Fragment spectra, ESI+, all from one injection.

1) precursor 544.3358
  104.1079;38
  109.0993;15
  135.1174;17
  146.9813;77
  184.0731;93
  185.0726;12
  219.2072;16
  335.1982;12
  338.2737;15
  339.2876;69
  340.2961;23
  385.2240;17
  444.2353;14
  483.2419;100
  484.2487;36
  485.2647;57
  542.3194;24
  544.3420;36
Best ion formula, uncertain: C26H52NNaO7P+. (p = 0.67). RT 8.8 min.
Peak formulas, by exact mass: 135.1174 C10H15+; 146.9813 C2H5NaO4P+; 335.1982 C16H32O5P+; 485.2647 C23H43NaO7P+ loss of C3H9N; 544.3420 precursor

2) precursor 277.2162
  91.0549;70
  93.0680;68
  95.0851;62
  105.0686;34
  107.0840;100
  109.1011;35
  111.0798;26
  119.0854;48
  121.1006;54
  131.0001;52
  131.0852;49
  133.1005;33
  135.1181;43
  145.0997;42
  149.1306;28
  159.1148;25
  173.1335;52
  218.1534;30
Composition C18H29O2+; not identified further. Some main peaks are unassigned, so the spectrum may be mixed. RT 8.9 min.

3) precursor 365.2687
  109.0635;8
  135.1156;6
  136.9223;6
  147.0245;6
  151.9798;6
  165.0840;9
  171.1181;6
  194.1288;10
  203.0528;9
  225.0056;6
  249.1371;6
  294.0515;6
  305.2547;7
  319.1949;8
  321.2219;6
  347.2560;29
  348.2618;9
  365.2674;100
Best ion formula, uncertain: C22H37O4+. RT 9.1 min.

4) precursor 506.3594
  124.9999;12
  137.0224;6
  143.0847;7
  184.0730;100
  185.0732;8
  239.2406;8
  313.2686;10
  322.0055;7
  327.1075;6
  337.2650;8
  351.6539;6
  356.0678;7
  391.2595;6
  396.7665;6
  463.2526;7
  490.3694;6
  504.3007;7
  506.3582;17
Likely formula C26H52NO6P ([M+H]+, ion C26H53NO6P+). (p = 0.72). RT 9.3 min.
Peak formulas, by exact mass: 124.9999 C2H6O4P+; 137.0224 C7H5O3+; 143.0847 C11H11+; 184.0730 C5H15NO4P+; 391.2595 C20H40O5P+ loss of C6H13NO; 506.3582 precursor

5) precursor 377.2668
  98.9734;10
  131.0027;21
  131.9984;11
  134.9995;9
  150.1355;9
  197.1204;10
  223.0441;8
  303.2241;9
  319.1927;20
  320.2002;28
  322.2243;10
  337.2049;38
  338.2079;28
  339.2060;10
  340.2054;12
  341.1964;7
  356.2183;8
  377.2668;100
Best ion formula, uncertain: C23H37O4+. This scan alone may not settle the call. RT 10.1 min.

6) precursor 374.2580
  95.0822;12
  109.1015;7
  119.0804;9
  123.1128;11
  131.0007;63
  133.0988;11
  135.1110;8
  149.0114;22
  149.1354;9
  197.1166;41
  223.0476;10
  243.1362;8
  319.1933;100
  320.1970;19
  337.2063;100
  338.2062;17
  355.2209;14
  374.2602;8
Low-mass fragments fit 119.0804 C4H11N2O2+, 109.1015 C8H13+. RT 10.2 min.

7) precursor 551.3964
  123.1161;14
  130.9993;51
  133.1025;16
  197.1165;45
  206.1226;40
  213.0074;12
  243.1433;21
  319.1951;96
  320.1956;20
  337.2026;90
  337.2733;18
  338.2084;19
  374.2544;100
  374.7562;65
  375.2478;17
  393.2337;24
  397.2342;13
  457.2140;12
Low-mass fragments fit 123.1161 C9H15+. RT 10.2 min.

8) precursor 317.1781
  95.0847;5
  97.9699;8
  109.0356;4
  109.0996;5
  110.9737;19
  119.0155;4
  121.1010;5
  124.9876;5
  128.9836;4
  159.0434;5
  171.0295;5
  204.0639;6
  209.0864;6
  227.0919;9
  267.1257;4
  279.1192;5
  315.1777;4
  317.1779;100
Low-mass fragments fit 121.1010 C9H13+, 95.0847 C7H11+. RT 10.4 min.

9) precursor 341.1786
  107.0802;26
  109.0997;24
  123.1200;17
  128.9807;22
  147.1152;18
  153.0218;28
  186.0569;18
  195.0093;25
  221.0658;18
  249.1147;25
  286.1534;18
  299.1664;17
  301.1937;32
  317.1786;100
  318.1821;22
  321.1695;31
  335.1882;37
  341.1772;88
Losses from the precursor: C2H2O to 299.1664. Low-mass fragments fit 107.0802 C3H11N2O2+. RT 10.4 min.

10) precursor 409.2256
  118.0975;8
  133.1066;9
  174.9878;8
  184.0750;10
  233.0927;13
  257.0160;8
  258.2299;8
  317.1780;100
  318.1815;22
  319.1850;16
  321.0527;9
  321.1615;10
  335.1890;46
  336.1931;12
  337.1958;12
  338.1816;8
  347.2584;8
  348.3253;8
Low-mass fragments fit 118.0975 C4H12N3O+. RT 10.4 min.

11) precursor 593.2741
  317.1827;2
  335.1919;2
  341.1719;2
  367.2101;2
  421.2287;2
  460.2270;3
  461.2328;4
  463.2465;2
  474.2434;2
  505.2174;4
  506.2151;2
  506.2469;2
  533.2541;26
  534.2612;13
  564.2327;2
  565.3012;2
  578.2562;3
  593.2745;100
Best ion formula, uncertain: C35H37N4O5+. This scan alone may not settle the call. (p = 0.74). RT 10.7 min.
Peak formulas, by exact mass: 317.1827 C13H25N4O5+; 367.2101 C21H27N4O2+; 421.2287 C29H29N2O+ loss of C6H8N2O4; 460.2270 C32H30NO2+ loss of C3H7N3O3; 461.2328 C30H29N4O+ loss of C5H8O4; 474.2434 C33H32NO2+ loss of C2H5N3O3; 533.2541 C33H33N4O3+ loss of C2H4O2; 593.2745 precursor

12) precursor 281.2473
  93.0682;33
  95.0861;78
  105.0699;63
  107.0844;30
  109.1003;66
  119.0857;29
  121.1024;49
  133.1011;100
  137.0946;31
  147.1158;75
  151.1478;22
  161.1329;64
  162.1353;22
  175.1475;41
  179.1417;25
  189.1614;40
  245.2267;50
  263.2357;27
Composition C18H33O2+; not identified further. This scan alone may not settle the call. (p = 0.98). RT 10.9 min.
Peak formulas, by exact mass: 95.0861 C7H11+ loss of C11H22O2; 105.0699 C8H9+ loss of C10H24O2; 107.0844 C8H11+ loss of C10H22O2; 109.1003 C8H13+ loss of C10H20O2; 119.0857 C9H11+ loss of C9H22O2; 133.1011 C10H13+ loss of C8H20O2; 137.0946 C9H13O+ loss of C9H20O; 147.1158 C11H15+ loss of C7H18O2; 151.1478 C11H19+ loss of C7H14O2; 179.1417 C12H19O+ loss of C6H14O; 245.2267 C18H29+ loss of 2 H2O; 263.2357 C18H31O+ loss of H2O

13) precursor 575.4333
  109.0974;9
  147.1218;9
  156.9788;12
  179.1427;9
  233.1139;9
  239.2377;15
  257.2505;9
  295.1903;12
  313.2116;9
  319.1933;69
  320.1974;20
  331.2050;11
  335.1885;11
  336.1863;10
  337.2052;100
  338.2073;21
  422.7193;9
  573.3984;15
Best ion formula, uncertain: C35H59O6+. This scan alone may not settle the call. RT 11.2 min.

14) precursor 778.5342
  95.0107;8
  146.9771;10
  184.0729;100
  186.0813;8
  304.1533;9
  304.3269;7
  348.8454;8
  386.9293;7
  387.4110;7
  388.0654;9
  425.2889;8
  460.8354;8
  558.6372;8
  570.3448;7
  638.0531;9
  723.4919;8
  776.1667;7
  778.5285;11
Likely formula C44H76NO8P ([M+H]+, ion C44H77NO8P+). (p = 0.74). RT 12.4 min.
Peak formulas, by exact mass: 184.0729 C5H15NO4P+; 304.1533 C17H22NO4+; 723.4919 C41H72O8P+ loss of C3H5N; 778.5285 precursor

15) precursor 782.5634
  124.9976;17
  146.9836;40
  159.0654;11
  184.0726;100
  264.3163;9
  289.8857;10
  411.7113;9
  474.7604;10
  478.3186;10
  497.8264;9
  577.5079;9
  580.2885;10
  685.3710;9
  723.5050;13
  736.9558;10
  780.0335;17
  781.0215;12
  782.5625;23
Best ion formula, uncertain: C42H82NNaO8P+. (p = 0.66). RT 12.4 min.
Peak formulas, by exact mass: 146.9836 C4H4O4P+; 159.0654 C7H11O4+; 782.5625 precursor

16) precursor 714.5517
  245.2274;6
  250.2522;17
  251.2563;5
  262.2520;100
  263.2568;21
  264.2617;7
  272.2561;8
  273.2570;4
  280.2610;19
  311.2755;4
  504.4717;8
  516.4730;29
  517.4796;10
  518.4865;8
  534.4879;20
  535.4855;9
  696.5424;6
Tentatively the lipid HexCer 34:2;O3 (C40H75NO9, [M+H]+). (p = 0.52). RT 12.5 min.
Peak formulas, by exact mass: 250.2522 C17H32N+; 262.2520 C18H32N+; 272.2561 C16H34NO2+; 280.2610 C18H34NO+; 517.4796 C31H65O5+ loss of C9H11NO4; 534.4879 C34H64NO3+ loss of C6H12O6; 535.4855 C38H63O+ loss of C2H13NO8; 696.5424 C40H74NO8+ loss of H2O

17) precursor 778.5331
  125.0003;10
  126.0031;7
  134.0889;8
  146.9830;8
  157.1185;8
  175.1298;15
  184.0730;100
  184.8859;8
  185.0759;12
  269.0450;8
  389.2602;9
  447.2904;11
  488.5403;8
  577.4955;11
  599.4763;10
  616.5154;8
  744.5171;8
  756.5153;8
Likely formula C44H76NO8P ([M+H]+, ion C44H77NO8P+). (p = 0.74). RT 12.6 min.
Peak formulas, by exact mass: 125.0003 C2H6O4P+; 146.9830 C4H4O4P+; 184.0730 C5H15NO4P+; 269.0450 C15H9O5+; 447.2904 C26H42NO3P+•

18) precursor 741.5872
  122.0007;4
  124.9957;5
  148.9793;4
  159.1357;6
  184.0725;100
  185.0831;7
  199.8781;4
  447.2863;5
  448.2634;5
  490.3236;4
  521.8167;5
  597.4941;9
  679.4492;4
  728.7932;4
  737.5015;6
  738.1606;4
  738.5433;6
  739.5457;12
Likely formula C42H81N2O6P ([M+H]+, ion C42H82N2O6P+). (p = 0.74). RT 12.8 min.
Peak formulas, by exact mass: 122.0007 C2H5NO3P+; 184.0725 C5H15NO4P+; 447.2863 C23H44O6P+; 597.4941 C31H70N2O6P+ loss of C11H12

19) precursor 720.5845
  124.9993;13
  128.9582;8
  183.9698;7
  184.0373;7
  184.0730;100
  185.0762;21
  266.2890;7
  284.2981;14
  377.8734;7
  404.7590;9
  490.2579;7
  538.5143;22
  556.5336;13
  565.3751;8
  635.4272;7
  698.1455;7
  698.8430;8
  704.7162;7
Tentatively the lipid PC O-32:0 (C40H82NO7P, [M+H]+). This scan alone may not settle the call. (p = 0.67). RT 12.9 min.
Peak formulas, by exact mass: 124.9993 C2H6O4P+; 184.0373 C4H11NO5P+; 184.0730 C5H15NO4P+; 538.5143 C34H68NO3+ loss of C6H15O4P

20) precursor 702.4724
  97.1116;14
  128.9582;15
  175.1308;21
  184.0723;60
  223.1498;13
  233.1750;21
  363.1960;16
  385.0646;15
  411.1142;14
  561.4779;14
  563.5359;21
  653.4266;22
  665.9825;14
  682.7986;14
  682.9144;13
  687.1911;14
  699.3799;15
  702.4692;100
Best ion formula, uncertain: C37H69NO9P+. This scan alone may not settle the call. RT 13.1 min.

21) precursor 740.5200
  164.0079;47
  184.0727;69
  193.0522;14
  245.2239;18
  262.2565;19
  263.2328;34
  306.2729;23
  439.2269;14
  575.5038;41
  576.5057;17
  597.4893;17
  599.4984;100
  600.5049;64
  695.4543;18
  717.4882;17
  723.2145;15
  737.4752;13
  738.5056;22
Composition C41H75NO8P+; not identified further. RT 13.1 min.

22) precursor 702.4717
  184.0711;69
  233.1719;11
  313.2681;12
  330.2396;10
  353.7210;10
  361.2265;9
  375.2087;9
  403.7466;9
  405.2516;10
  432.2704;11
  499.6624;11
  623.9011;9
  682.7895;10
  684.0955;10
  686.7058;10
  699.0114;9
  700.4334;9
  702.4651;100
Best ion formula, uncertain: C37H69NO9P+. RT 13.2 min.

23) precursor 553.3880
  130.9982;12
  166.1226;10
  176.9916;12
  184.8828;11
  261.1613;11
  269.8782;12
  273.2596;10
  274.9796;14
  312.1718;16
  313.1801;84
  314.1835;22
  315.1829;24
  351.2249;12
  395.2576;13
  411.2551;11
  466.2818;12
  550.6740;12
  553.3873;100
Best ion formula, uncertain: C30H58NaO5S+. This scan alone may not settle the call. RT 13.3 min.

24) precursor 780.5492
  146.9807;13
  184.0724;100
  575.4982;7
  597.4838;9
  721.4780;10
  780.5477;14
Best ion formula, uncertain: C42H80NNaO8P+. Class: Glycerophospholipids. (p = 0.62). RT 13.4 min.
Peak formulas, by exact mass: 146.9807 C2H5NaO4P+; 721.4780 C39H71NaO8P+ loss of C3H9N; 780.5477 precursor

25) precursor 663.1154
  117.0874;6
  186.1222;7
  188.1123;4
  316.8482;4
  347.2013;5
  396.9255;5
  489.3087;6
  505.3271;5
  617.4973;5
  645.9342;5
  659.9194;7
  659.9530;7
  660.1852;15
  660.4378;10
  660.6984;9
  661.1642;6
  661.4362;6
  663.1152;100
Best ion formula, uncertain: C27H28NaO18+. RT 13.6 min.

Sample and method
Organism listed for the study: Mus musculus
Instrument: maXis
Preparation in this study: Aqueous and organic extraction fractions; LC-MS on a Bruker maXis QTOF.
Extract: aqueous
Material: chow diet
Dataset: Mouse dataset
